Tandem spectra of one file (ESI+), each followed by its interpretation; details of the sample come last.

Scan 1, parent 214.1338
117.061 8
128.061 9
143.073 16 C10H9N+•
144.081 11 C10H10N+ loss of C3H6N2
153.068 10
154.072 11
155.084 16
157.085 7
170.093 22
172.089 11
180.079 11
197.107 88 C13H13N2+ loss of NH3
198.110 14
214.134 100 precursor
Assignment: Likely formula C13H15N3 ([M+H]+, ion C13H16N3+). This scan alone may not settle the call. It comes off at 316 s.

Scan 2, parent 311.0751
89.038 16 C7H5+
99.046 23
103.053 16 C8H7+
110.072 19
117.032 43
123.043 21 C7H7O2+
130.048 16
145.028 77 C9H5O2+
146.031 18
149.059 28 C9H9O2+
177.055 100 C10H9O3+
181.095 18
208.133 14
291.133 20
Assignment: [M+H]+ of C14H14O8; a weak lead is feruloyl malate, COc1cc(C=CC(=O)OC(CC(=O)O)C(=O)O)ccc1O or something close to it. It comes off at 306 s.
Ranked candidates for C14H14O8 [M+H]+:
feruloyl malate, COc1cc(C=CC(=O)OC(CC(=O)O)C(=O)O)ccc1O 0.21
COc1cc(C=CC(=O)OC(=O)C(O)CC(=O)O)ccc1O 0.04
something else 0.75

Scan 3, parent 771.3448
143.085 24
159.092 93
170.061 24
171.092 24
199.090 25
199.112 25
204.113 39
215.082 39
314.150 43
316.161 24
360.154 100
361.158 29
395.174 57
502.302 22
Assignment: Unknown. It comes off at 337 s.

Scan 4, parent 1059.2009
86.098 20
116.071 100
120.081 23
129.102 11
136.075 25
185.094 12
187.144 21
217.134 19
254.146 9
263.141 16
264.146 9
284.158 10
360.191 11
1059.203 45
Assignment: Fragments with one fitting formula: 120.081 C8H10N+, 116.071 C5H10NO2+. It comes off at 378 s.

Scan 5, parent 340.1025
103.055 22 C8H7+
120.080 100 C8H10N+
125.096 53 C8H13O+
143.105 31
146.058 18
179.082 18
184.077 27 C12H10NO+
196.076 24 C13H10NO+
204.070 20
212.069 32 C13H10NO2+
228.121 18
230.081 20 C13H12NO3+
240.066 64 C14H10NO3+
258.076 26 C14H12NO4+ loss of CH6O4
Assignment: Best ion formula, uncertain: C15H18NO8+. It comes off at 278 s.

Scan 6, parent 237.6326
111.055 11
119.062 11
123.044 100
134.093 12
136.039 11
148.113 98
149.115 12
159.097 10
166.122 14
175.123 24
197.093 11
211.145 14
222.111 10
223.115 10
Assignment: No annotation. It comes off at 263 s.

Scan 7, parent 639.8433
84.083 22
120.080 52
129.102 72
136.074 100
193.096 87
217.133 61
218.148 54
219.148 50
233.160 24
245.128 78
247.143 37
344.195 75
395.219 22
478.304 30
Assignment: Fragments with one fitting formula: 120.080 C8H10N+. It comes off at 364 s.

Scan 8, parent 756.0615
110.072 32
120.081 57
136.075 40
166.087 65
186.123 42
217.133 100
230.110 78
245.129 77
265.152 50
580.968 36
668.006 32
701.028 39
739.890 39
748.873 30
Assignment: Fragments with one fitting formula: 120.081 C8H10N+. It comes off at 360 s.

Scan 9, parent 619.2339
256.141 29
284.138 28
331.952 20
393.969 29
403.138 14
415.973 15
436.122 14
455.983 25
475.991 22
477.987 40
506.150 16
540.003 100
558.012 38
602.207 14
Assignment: Mass differences fit NH3 to 602.207. It comes off at 327 s.

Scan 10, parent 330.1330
92.051 8 C6H6N+
93.075 7
117.033 14 C8H5O+
133.078 9
139.089 8
145.028 66 C9H5O2+
146.031 12
149.059 18 C9H9O2+
161.071 11
174.128 8 C12H16N+
177.054 100 C10H9O3+
178.055 8
270.112 11 C16H16NO3+ loss of C2H4O2
271.145 9
Assignment: Tentatively N-trans-Feruloyloctopamine, COc1cc(C=CC(=O)NCC(O)c2ccc(O)cc2)ccc1O (C18H19NO5, [M+H]+). Class: Cinnamic acids and derivatives. It comes off at 309 s.
Ranked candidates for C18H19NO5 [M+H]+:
N-trans-Feruloyloctopamine, COc1cc(C=CC(=O)NCC(O)c2ccc(O)cc2)ccc1O 0.52
COc1ccc(C=CC(=O)NCC(O)c2ccc(O)cc2)cc1O 0.03
something else 0.45

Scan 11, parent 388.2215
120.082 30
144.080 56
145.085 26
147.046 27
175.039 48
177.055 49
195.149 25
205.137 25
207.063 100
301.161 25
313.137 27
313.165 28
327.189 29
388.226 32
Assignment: Fragments with one fitting formula: 144.080 C10H10N+. It comes off at 273 s.

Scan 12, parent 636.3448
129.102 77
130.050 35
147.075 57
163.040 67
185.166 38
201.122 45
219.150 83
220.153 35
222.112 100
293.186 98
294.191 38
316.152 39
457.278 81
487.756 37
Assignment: Fragments with one fitting formula: 147.075 C5H11N2O3+, 130.050 C5H8NO3+. It comes off at 310 s.

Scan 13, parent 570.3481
110.074 32
153.058 17 C11H7N+•
154.088 19
178.086 18 C10H12NO2+
185.164 37
186.171 20 C8H20N5+
209.096 17 C15H13O+
213.164 32 C16H21+
220.095 18
222.112 20 C12H16NO3+
245.115 100 C10H17N2O5+
271.060 23
319.150 21 C13H23N2O7+
355.150 17 C16H23N2O7+
Assignment: Likely formula C27H47N5O8 ([M+H]+, ion C27H48N5O8+). Class: Polypeptides. This scan alone may not settle the call. It comes off at 298 s.

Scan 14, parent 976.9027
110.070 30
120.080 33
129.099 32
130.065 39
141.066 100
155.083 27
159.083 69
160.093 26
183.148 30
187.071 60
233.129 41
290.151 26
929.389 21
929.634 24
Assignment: Fragments with one fitting formula: 130.065 C9H8N+. It comes off at 334 s.

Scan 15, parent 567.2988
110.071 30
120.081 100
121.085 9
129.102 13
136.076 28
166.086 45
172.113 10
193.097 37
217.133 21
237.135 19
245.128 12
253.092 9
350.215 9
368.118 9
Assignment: Fragments with one fitting formula: 172.113 C12H14N+, 120.081 C8H10N+. It comes off at 359 s.

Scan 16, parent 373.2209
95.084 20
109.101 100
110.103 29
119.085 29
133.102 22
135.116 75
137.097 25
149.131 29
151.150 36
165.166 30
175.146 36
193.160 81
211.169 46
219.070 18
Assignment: Likely formula C19H32O7 ([M+H]+, ion C19H33O7+). Some main peaks are unassigned, so the spectrum may be mixed. It comes off at 317 s.

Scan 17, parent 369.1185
96.042 8
106.065 9
132.070 10
135.043 16 C8H7O2+
145.028 16 C9H5O2+
163.039 100 C9H7O3+
164.042 9
184.106 10
187.093 8
192.088 9
204.123 9
229.139 8
351.136 10
367.229 8
Assignment: [M+H]+ of C17H20O9; a weak lead is Methyl chlorogenate, COC(=O)C1(O)CC(O)C(O)C(OC(=O)C=Cc2ccc(O)c(O)c2)C1 or something close to it. It comes off at 292 s.
Ranked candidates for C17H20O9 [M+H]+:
Methyl chlorogenate, COC(=O)C1(O)CC(O)C(O)C(OC(=O)C=Cc2ccc(O)c(O)c2)C1 0.09
O=C(C=Cc1ccc(O)c(O)c1)OC1CC(CO)(C(=O)O)CC(O)C1O 0.08
COC1C(O)CC(O)(C(=O)O)CC1OC(=O)C=Cc1ccc(O)c(O)c1 0.08
COC1CC(O)(C(=O)O)CC(O)C1OC(=O)C=Cc1ccc(O)c(O)c1 0.05
CC(=O)OC1(O)CC(O)C(O)C(OC(=O)C=Cc2ccc(O)c(O)c2)C1 0.05
something else 0.65

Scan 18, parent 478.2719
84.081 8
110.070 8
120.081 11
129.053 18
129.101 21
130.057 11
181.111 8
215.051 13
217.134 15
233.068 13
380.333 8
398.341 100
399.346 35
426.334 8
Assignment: Fragments with one fitting formula: 120.081 C8H10N+, 84.081 C5H10N+. It comes off at 360 s.

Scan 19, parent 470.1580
182.027 100 C8H8NO2S+
183.028 10
184.023 10 C11H6NS+
192.102 46 C11H14NO2+
193.103 13
220.078 10 C12H14NOS+
222.095 16 C12H16NOS+
238.090 98 C12H16NO2S+
239.091 23
285.053 10 C11H13N2O5S+
304.099 13 C16H18NO3S+
341.117 18 C15H21N2O5S+
395.127 21 C18H23N2O6S+ loss of C2H5NO2
399.341 8
Assignment: Likely formula C20H27N3O8S ([M+H]+, ion C20H28N3O8S+). Class: Carboxylic acids and derivatives. It comes off at 333 s.

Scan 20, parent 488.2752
99.042 6
165.055 6 C9H9O3+
173.072 6 C10H9N2O+
175.089 6
191.081 100 C10H11N2O2+
192.083 15
222.111 10 C12H16NO3+
236.126 5
307.128 46 C15H19N2O5+
308.130 11
325.138 42 C15H21N2O6+
326.143 14
357.156 4
488.273 8 precursor
Assignment: Likely formula C26H37N3O6 ([M+H]+, ion C26H38N3O6+). Class: Phenols. This scan alone may not settle the call. It comes off at 265 s.
Ranked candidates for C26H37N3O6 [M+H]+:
COc1cc(CCC(=O)NCCCCNCCCNC(=O)CCc2ccc(O)c(O)c2)ccc1O (in silico) 0.06
COc1ccc(CCC(=O)NCCCCNCCCNC(=O)CCc2ccc(O)c(O)c2)cc1O (in silico) 0.05
something else 0.89

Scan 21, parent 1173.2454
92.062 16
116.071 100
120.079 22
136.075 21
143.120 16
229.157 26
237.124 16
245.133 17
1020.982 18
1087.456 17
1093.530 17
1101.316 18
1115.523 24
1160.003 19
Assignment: Fragments with one fitting formula: 116.071 C5H10NO2+. It comes off at 386 s.

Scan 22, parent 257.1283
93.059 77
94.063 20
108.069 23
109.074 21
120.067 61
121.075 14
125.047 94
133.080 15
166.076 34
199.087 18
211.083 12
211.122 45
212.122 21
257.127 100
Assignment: Ion formula C15H17N2O2+; adduct and structure open. It comes off at 284 s.

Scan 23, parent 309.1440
111.058 54
145.076 54 C9H9N2+
146.063 51
148.077 54 C9H10NO+
186.081 58
194.085 48 C13H10N2+•
200.094 47 C12H12N2O+•
201.103 53 C12H13N2O+
211.091 52
213.102 100 C13H13N2O+ loss of C2H8O4
215.114 51
227.117 68 C14H15N2O+ loss of CH6O4
263.101 49 C13H15N2O4+ loss of C2H6O
291.131 86
Assignment: Best ion formula, uncertain: C15H21N2O5+. It comes off at 258 s.

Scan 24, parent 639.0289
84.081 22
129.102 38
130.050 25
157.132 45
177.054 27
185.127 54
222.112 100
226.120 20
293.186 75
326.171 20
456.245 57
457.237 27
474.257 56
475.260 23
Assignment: Fragments with one fitting formula: 130.050 C5H8NO3+, 84.081 C5H10N+. It comes off at 323 s.

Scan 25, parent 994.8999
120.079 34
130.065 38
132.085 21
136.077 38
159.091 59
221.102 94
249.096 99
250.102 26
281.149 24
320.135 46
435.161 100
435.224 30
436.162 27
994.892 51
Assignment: Fragments with one fitting formula: 130.065 C9H8N+. It comes off at 356 s.

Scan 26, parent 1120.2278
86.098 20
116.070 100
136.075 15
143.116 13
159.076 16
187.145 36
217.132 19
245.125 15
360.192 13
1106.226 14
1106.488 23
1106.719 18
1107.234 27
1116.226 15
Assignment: Fragments with one fitting formula: 116.070 C5H10NO2+, 86.098 C5H12N+. It comes off at 365 s.

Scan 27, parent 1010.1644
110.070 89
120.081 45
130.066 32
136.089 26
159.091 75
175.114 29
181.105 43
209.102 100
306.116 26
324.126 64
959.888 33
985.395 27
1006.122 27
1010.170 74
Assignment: Fragments with one fitting formula: 130.066 C9H8N+, 120.081 C8H10N+. It comes off at 321 s.

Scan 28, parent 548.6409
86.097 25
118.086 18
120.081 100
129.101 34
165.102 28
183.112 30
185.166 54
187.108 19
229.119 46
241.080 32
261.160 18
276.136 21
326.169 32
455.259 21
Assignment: Fragments with one fitting formula: 120.081 C8H10N+, 118.086 C5H12NO2+, 86.097 C5H12N+. It comes off at 377 s.

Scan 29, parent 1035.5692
127.040 18 C6H7O3+
129.054 22 C6H9O3+
147.066 42 C6H11O4+
151.111 19 C10H15O+
239.088 20
240.094 16 C19H12+•
271.072 19
275.111 16 C12H19O7+
293.123 23 C12H21O8+
309.117 17 C12H21O9+
365.318 100 C27H41+
366.325 25
383.329 100 C27H43O+
384.336 60 C27H44O+•
Assignment: Best ion formula, uncertain: C51H87O21+. It comes off at 361 s.
Ranked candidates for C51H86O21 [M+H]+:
Spongiosides a, CC(C)CCC(O)C(C)C1C(OC2OC(CO)C(O)C(O)C2O)CC2C3CC=C4CC(OC5OC(CO)C(OC6OC(C)C(O)C(O)C6O)C(O)C5OC5OC(C)C(O)C(O)C5O)CCC4(C)C3CCC21C 0.20
CC(C)CCC(O)C(C)C1C(OC2OC(CO)C(O)C(O)C2O)CC2C3CC=C4CC(OC5OC(COC6OC(C)C(O)C(O)C6O)C(O)C(O)C5OC5OC(C)C(O)C(O)C5O)CCC4(C)C3CCC21C 0.04
CC(CCC(O)C(C)C1CCC2C3CC=C4CC(OC5OC(CO)C(OC6OC(C)C(O)C(O)C6O)C(O)C5OC5OC(C)C(O)C(O)C5O)CCC4(C)C3CCC12C)COC1OC(CO)C(O)C(O)C1O 0.03
something else 0.73

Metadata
Sample origin: Solanum tuberosum
Mass spectrometer: maXis Impact
Preparation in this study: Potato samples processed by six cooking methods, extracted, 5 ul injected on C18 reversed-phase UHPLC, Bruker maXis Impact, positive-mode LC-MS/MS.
Material: potato tuber
Strain: Atlantic
Method: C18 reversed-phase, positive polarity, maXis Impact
Treatment: Fries
Flesh color: White
Title: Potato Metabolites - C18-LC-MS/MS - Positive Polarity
Keywords: Potato metabolites
